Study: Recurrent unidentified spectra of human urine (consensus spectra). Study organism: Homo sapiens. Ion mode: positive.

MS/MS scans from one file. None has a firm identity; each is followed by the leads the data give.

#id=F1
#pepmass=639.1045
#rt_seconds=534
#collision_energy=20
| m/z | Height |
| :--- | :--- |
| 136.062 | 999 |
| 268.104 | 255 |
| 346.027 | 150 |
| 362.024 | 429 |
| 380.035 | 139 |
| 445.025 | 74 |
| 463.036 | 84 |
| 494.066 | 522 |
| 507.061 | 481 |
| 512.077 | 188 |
Neutral losses: C5H8O4 to 507.061. Fragments with one fitting formula: 136.062 C5H6N5+.

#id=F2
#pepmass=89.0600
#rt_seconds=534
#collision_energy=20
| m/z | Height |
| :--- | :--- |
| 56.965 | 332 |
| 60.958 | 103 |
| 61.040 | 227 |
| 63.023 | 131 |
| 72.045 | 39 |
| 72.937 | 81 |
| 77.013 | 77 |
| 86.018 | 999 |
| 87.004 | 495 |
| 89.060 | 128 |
Composition C4H9O2+; not identified further. Possibly formed in the source. Much of the strong signal is not assigned to this ion.

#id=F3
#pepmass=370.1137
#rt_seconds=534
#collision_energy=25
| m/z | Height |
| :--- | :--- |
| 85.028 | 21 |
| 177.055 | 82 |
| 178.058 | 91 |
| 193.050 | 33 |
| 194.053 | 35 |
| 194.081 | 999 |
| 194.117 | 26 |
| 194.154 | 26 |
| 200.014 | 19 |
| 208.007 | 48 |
Best ion formula, uncertain: C16H20NO9+.
Fragment ions: 177.055 C10H9O3+ | 194.081 C10H12NO3+

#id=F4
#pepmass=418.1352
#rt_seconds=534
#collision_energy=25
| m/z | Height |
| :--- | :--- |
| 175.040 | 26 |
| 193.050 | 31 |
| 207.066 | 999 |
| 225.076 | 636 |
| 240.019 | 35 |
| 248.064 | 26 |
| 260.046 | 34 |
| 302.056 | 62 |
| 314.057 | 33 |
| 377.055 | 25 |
Ion C17H24NO11+, likely [M+NH4]+ of C17H20O11; structure open. A better scan would help confirm this.
Fragment ions: 207.066 C11H11O4+ | 225.076 C11H13O5+

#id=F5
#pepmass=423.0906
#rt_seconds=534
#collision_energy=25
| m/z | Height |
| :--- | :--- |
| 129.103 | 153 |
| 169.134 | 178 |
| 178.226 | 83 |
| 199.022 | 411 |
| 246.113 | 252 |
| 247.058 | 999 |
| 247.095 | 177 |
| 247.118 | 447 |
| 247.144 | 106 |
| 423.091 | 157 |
Neutral losses: C6H8O6 to 247.058. Fragments with one fitting formula: 169.134 C9H17N2O+, 129.103 C6H13N2O+.

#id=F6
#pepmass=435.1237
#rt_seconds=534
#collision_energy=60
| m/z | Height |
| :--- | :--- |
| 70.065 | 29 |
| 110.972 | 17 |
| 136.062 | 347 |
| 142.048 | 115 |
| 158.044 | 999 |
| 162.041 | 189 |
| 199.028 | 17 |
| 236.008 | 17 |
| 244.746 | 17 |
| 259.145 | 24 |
[M+Na]+ of C15H20N6O8; best candidate, uncertain: N6-Threonylcarbamoyladenosine, CC(O)C(NC(=O)Nc1ncnc2c1ncn2C1OC(CO)C(O)C1O)C(=O)O. Class: Purine nucleosides.
Fragment ions: 136.062 C5H6N5+ | 142.048 C4H9NNaO3+ | 158.044 C5H5N5Na+ | 162.041 C6H4N5O+
Ranked candidates for C15H20N6O8 [M+Na]+: N6-Threonylcarbamoyladenosine, CC(O)C(NC(=O)Nc1ncnc2c1ncn2C1OC(CO)C(O)C1O)C(=O)O: 0.66 | CC(O)C(NC(=O)N(c1ncnc2nc[nH]c12)C1OC(CO)C(O)C1O)C(=O)O: 0.04 | not listed: 0.30

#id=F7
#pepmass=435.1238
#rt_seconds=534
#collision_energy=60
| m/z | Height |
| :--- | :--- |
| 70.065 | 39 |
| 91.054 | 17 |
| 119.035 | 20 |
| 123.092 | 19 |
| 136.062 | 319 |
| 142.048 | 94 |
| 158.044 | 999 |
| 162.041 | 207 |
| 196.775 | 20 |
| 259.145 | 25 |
[M+Na]+ of C15H20N6O8; best candidate, uncertain: N6-Threonylcarbamoyladenosine, CC(O)C(NC(=O)Nc1ncnc2c1ncn2C1OC(CO)C(O)C1O)C(=O)O. Class: Purine nucleosides.
Fragment ions: 136.062 C5H6N5+ | 142.048 C4H9NNaO3+ | 158.044 C5H5N5Na+ | 162.041 C6H4N5O+
Ranked candidates for C15H20N6O8 [M+Na]+: N6-Threonylcarbamoyladenosine, CC(O)C(NC(=O)Nc1ncnc2c1ncn2C1OC(CO)C(O)C1O)C(=O)O: 0.66 | CC(O)C(NC(=O)N(c1ncnc2nc[nH]c12)C1OC(CO)C(O)C1O)C(=O)O: 0.04 | not listed: 0.30

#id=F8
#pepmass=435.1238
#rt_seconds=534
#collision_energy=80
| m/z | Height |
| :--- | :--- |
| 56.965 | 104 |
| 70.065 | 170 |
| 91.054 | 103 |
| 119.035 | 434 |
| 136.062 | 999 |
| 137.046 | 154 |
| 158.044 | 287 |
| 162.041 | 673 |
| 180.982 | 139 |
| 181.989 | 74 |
[M+Na]+ of C15H20N6O8; probably N6-Threonylcarbamoyladenosine, CC(O)C(NC(=O)Nc1ncnc2c1ncn2C1OC(CO)C(O)C1O)C(=O)O or a near isomer.
Fragment ions: 70.065 C4H8N+ | 91.054 C7H7+ | 119.035 C5H3N4+ | 136.062 C5H6N5+ | 137.046 C5H5N4O+ | 158.044 C5H5N5Na+ | 162.041 C6H4N5O+
Ranked candidates for C15H20N6O8 [M+Na]+: N6-Threonylcarbamoyladenosine, CC(O)C(NC(=O)Nc1ncnc2c1ncn2C1OC(CO)C(O)C1O)C(=O)O: 0.43 | CC(O)C(NC(=O)Nc1ncnc2nc[nH]c12)C(=O)OC1OC(CO)C(O)C1O: 0.04 | not listed: 0.53

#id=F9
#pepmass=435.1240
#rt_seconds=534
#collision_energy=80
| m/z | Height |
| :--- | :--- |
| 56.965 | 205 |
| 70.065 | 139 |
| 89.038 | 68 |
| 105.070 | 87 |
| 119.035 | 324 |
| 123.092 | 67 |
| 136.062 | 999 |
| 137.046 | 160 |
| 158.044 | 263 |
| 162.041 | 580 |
[M+Na]+ of C15H20N6O8; probably N6-Threonylcarbamoyladenosine, CC(O)C(NC(=O)Nc1ncnc2c1ncn2C1OC(CO)C(O)C1O)C(=O)O or a near isomer. Class: Purine nucleosides.
Fragment ions: 70.065 C4H8N+ | 89.038 C7H5+ | 105.070 C8H9+ | 119.035 C5H3N4+ | 123.092 C7H11N2+ | 136.062 C5H6N5+ | 162.041 C6H4N5O+
Ranked candidates for C15H20N6O8 [M+Na]+: N6-Threonylcarbamoyladenosine, CC(O)C(NC(=O)Nc1ncnc2c1ncn2C1OC(CO)C(O)C1O)C(=O)O: 0.42 | CC(O)C(NC(=O)Nc1ncnc2nc[nH]c12)C(=O)OC1OC(CO)C(O)C1O: 0.04 | not listed: 0.54

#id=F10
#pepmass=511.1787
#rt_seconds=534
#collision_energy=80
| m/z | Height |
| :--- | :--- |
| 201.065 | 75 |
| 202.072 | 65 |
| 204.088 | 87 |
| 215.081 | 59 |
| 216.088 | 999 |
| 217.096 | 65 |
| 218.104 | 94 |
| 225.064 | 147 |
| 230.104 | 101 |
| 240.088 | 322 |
Composition C22H32NaO12+; not identified further. A better scan would help confirm this. Much of the strong signal is not assigned to this ion.

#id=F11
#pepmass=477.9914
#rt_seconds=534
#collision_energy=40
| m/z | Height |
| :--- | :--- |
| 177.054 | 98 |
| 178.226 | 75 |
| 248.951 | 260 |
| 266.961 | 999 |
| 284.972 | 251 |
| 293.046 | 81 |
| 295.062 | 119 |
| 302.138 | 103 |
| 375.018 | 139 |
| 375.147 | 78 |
No confident match or formula.

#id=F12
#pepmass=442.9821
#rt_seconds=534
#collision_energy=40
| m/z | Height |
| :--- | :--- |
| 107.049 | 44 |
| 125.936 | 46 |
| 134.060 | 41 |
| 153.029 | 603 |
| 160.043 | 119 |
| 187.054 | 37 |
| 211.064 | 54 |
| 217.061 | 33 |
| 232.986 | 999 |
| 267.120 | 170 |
Likely inorganic or metal-containing ion. A better scan would help confirm this.

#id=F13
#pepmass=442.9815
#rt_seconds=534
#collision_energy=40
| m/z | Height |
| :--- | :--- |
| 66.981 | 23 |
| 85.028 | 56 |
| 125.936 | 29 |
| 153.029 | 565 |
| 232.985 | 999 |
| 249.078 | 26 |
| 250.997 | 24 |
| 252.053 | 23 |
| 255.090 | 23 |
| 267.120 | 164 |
Likely inorganic or metal-containing ion.

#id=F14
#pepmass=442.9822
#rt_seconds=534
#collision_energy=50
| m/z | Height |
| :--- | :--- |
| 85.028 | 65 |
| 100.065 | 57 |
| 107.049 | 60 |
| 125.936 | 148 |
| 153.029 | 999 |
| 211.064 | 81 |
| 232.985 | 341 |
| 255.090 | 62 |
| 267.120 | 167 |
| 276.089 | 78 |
Likely inorganic or metal-containing ion. A better scan would help confirm this.

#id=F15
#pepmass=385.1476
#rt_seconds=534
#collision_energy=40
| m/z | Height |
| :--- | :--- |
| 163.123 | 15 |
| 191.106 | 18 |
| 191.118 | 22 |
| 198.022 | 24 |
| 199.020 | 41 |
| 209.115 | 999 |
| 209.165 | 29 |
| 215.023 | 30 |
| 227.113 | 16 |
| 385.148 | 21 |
Ion C16H26NaO9+, likely [M+Na]+ of C16H26O9; structure open. A better scan would help confirm this.
Fragment ions: 209.115 C10H18NaO3+ | 385.148 C16H26NaO9+ precursor

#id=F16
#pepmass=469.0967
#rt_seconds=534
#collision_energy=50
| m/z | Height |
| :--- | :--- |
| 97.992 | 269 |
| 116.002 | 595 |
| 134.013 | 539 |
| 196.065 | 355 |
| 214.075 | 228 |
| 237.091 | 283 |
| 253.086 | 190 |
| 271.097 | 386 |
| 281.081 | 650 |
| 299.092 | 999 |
Unassigned.

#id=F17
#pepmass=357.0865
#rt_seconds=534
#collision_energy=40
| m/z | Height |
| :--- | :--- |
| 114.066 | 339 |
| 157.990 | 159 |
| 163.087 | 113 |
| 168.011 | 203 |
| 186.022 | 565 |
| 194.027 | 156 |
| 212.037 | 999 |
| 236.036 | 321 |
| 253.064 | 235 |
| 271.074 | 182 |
Fragments with one fitting formula: 114.066 C4H8N3O+. Ranked ion formulas (unconfirmed): C13H17N4O6S+ (75% of fragment height).

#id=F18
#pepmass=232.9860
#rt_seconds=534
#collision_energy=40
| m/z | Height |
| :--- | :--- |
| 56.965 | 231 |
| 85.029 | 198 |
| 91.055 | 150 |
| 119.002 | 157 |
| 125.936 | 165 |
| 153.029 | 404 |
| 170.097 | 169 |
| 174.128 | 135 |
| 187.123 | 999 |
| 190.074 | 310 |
Neutral losses: SO3 to 153.029. Fragments with one fitting formula: 85.029 C4H5O2+.

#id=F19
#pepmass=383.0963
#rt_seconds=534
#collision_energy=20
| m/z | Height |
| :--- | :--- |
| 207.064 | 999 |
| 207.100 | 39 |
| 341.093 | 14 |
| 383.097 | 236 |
Best ion formula, uncertain: C17H19O10+. A better scan would help confirm this.

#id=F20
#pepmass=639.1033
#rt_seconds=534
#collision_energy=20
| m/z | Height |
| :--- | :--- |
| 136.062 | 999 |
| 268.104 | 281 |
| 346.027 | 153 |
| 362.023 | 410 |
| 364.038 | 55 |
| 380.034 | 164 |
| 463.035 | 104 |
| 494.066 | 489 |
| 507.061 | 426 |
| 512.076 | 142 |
Neutral losses: C5H8O4 to 507.061. Fragments with one fitting formula: 136.062 C5H6N5+.

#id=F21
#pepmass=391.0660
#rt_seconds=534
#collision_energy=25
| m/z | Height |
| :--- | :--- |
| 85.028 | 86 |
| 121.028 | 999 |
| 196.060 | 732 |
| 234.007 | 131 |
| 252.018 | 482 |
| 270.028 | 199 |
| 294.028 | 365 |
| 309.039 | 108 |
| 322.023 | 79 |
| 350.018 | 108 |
Ranked ion formulas (unconfirmed): C12H16N4O9P+ (85% of fragment height).

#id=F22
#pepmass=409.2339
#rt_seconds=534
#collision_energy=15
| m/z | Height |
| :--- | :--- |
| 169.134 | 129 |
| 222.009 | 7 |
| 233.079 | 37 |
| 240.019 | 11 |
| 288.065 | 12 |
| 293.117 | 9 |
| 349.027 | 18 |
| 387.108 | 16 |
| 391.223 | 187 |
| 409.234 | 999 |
Neutral losses: H2O to 391.223. Ranked ion formulas (unconfirmed): C21H33N2O6+ (48% of fragment height). The first would be C21H32N2O6 as [M+H]+. Assuming C21H33N2O6+: fragments: 391.223 C21H31N2O5+, 169.134 C9H17N2O+.

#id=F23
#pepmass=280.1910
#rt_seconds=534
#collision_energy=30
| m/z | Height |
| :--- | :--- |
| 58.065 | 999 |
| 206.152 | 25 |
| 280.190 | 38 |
Tentatively Axomadol, COc1cccc(C2(O)CC(O)CCC2CN(C)C)c1 or a related isomer (C16H25NO3, [M+H]+).
Fragment ions: 58.065 C3H8N+ | 280.190 C16H26NO3+ precursor
Ranked candidates for C16H25NO3 [M+H]+: Axomadol, COc1cccc(C2(O)CC(O)CCC2CN(C)C)c1: 0.42 | COc1ccc(C2(O)CC(O)CCC2CN(C)C)cc1: 0.04 | not listed: 0.54

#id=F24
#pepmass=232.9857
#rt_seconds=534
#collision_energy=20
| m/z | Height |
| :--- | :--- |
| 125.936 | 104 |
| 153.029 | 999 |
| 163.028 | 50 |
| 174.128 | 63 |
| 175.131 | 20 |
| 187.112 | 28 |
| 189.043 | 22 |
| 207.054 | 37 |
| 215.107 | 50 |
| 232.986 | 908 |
Neutral losses: SO3 to 153.029.

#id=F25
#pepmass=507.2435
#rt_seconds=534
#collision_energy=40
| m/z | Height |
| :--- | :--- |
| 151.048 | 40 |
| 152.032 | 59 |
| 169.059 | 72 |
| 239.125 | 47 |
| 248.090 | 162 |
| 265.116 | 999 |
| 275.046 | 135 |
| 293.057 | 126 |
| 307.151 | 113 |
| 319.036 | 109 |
Best ion formula, uncertain: C22H36N4NaO8+. A better scan would help confirm this.
Fragment ions: 151.048 C5H8N2NaO2+ | 152.032 C5H7NNaO3+ | 169.059 C5H10N2NaO3+ | 239.125 C8H19N2O6+ | 248.090 C11H15NNaO4+ | 265.116 C11H18N2NaO4+ | 307.151 C12H23N2O7+

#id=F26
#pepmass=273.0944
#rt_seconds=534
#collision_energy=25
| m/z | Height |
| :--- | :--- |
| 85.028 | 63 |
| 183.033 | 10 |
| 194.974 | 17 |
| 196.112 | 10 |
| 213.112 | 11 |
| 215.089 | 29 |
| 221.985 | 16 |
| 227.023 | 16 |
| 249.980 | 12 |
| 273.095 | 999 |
Fragments with one fitting formula: 85.028 C4H5O2+. Ranked ion formulas (unconfirmed): C16H17O2S+ (27% of fragment height).

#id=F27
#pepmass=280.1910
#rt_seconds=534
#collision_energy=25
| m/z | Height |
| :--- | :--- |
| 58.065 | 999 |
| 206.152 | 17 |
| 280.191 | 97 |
Tentatively Axomadol, COc1cccc(C2(O)CC(O)CCC2CN(C)C)c1 or a related isomer (C16H25NO3, [M+H]+).
Fragment ions: 58.065 C3H8N+ | 280.191 C16H26NO3+ precursor
Ranked candidates for C16H25NO3 [M+H]+: Axomadol, COc1cccc(C2(O)CC(O)CCC2CN(C)C)c1: 0.42 | COc1ccc(C2(O)CC(O)CCC2CN(C)C)cc1: 0.04 | not listed: 0.54

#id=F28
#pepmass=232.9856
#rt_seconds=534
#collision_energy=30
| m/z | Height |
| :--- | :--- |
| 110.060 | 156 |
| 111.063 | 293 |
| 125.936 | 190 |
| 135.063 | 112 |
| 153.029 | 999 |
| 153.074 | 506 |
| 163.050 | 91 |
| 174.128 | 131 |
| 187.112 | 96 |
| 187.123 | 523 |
Neutral losses: SO3 to 153.029.

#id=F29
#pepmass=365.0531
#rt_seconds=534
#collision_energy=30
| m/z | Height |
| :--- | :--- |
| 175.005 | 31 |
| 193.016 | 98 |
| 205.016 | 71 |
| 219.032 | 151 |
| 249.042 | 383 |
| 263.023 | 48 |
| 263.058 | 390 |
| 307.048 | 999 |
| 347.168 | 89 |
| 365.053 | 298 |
Likely inorganic or metal-containing ion. A better scan would help confirm this.

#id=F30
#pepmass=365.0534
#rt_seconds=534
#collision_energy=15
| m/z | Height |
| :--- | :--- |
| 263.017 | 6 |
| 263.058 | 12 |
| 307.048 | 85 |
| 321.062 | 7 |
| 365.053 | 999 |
Likely inorganic or metal-containing ion. A better scan would help confirm this.
